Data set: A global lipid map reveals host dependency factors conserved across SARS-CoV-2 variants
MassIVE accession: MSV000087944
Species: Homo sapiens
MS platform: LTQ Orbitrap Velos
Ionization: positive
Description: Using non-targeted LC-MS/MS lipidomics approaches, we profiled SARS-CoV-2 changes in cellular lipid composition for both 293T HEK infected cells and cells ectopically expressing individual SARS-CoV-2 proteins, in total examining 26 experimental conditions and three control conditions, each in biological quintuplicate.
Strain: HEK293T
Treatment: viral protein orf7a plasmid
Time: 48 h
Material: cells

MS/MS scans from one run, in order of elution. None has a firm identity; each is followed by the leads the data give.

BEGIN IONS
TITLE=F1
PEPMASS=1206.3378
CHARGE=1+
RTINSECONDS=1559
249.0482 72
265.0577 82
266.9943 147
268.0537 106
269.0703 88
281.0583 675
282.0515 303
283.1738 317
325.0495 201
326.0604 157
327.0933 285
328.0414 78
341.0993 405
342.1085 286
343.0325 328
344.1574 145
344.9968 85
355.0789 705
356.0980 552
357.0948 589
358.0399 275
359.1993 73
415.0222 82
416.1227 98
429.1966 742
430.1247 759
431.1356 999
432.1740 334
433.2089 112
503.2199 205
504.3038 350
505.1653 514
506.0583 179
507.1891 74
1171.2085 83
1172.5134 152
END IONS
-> Likely siloxane background ion. This scan alone may not settle the call.

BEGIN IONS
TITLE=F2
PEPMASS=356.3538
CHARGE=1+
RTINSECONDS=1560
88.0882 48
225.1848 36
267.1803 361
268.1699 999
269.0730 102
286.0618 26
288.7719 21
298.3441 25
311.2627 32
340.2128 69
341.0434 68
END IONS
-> Composition C22H46NO2+; not identified further. Much of the strong signal is not assigned to this ion.

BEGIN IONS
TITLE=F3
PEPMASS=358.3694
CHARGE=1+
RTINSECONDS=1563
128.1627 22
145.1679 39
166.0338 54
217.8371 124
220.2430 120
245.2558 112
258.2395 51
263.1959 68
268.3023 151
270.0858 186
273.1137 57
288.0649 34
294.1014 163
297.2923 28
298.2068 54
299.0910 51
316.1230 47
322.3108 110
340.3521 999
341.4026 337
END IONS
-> Best ion formula, uncertain: C22H48NO2+.

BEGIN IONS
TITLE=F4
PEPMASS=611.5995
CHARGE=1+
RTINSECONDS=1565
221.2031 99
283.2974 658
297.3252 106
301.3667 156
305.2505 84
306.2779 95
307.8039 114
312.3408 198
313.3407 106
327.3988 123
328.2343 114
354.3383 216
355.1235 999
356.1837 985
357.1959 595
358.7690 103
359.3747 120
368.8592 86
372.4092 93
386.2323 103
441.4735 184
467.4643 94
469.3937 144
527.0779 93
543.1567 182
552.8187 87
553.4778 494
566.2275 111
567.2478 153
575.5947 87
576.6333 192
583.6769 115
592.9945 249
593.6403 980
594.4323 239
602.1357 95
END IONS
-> Best ion formula, uncertain: C39H79O4+. This scan alone may not settle the call. Much of the strong signal is not assigned to this ion.

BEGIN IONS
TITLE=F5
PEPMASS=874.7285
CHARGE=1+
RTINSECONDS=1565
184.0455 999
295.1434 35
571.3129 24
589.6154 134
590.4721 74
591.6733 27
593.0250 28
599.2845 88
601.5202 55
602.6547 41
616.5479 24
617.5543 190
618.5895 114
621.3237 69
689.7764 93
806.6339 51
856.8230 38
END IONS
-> Best ion formula, uncertain: C50H101NO8P+. This scan alone may not settle the call.

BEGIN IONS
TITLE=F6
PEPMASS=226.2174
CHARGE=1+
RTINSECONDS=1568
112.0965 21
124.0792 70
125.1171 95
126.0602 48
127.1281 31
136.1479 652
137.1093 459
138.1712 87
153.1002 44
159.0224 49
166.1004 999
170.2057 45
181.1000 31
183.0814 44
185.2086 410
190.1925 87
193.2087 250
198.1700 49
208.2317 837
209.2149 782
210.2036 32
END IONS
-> Best ion formula, uncertain: C14H28NO+. This scan alone may not settle the call. Much of the strong signal is not assigned to this ion.

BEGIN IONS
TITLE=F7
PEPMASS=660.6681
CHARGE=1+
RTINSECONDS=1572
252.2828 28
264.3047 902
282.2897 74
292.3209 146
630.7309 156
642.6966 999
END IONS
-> Best ion formula, uncertain: C44H86NO2+. Much of the strong signal is not assigned to this ion.

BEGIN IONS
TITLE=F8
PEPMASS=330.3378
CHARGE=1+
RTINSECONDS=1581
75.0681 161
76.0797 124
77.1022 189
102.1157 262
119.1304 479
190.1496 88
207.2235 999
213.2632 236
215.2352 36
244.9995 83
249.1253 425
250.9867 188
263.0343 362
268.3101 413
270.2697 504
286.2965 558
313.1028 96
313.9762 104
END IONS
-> Best ion formula, uncertain: C20H44NO2+. Much of the strong signal is not assigned to this ion.

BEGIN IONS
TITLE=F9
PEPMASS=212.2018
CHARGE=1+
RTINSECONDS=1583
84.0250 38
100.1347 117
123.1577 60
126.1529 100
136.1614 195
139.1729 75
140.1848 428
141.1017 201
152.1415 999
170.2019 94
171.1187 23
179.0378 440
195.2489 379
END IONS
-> Best ion formula, uncertain: C13H26NO+. Much of the strong signal is not assigned to this ion.

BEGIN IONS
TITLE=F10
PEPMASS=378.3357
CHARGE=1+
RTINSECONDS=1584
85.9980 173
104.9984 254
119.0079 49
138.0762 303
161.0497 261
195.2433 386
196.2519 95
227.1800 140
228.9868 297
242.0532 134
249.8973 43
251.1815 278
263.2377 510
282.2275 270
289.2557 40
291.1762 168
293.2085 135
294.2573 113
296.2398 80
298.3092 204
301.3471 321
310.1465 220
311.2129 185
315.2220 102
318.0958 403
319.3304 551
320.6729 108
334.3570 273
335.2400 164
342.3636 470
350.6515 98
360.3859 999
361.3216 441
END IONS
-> Composition C22H45NNaO2+; not identified further. This ion alone may not settle the call. Much of the strong signal is not assigned to this ion.

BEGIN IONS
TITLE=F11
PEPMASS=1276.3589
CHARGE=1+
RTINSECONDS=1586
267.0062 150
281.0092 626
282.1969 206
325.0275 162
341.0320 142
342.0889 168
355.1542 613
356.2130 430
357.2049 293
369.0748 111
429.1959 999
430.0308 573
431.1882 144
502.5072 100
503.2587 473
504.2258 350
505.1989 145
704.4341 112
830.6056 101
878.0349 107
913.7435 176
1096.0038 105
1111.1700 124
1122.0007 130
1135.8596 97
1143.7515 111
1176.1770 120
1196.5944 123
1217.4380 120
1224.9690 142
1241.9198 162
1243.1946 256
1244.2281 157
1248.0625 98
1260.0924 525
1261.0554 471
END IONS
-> Likely siloxane background ion. This scan alone may not settle the call.

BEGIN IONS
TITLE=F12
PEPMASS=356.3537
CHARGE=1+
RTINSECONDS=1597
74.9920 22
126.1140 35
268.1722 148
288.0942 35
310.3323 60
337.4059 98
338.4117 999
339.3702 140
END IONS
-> Composition C22H46NO2+; not identified further. Much of the strong signal is not assigned to this ion.

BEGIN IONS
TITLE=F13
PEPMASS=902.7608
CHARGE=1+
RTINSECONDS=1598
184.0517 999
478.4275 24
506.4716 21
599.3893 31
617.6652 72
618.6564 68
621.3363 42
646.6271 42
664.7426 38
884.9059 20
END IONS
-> Best ion formula, uncertain: C52H105NO8P+. This scan alone may not settle the call.

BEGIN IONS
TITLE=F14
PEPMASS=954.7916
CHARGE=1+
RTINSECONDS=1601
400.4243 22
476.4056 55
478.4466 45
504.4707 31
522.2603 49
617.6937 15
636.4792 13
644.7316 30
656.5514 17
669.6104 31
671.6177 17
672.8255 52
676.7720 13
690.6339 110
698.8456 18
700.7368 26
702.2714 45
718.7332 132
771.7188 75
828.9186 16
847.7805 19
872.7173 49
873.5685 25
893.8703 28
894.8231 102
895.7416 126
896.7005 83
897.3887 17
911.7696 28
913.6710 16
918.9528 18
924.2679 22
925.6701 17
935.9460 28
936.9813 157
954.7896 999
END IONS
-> Best ion formula, uncertain: C56H109NO8P+. This ion alone may not settle the call.

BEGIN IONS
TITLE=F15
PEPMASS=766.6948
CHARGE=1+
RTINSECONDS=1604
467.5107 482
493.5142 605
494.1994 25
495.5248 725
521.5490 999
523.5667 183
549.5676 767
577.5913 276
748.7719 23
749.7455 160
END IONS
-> Composition C47H92NO6+; not identified further. This scan alone may not settle the call.

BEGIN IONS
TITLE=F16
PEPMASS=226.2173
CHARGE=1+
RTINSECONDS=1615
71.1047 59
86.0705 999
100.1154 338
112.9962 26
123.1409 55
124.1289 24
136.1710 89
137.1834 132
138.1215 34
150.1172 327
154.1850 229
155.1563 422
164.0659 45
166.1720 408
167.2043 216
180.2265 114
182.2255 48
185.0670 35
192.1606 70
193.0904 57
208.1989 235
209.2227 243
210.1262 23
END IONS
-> Best ion formula, uncertain: C14H28NO+. This scan alone may not settle the call. Much of the strong signal is not assigned to this ion.
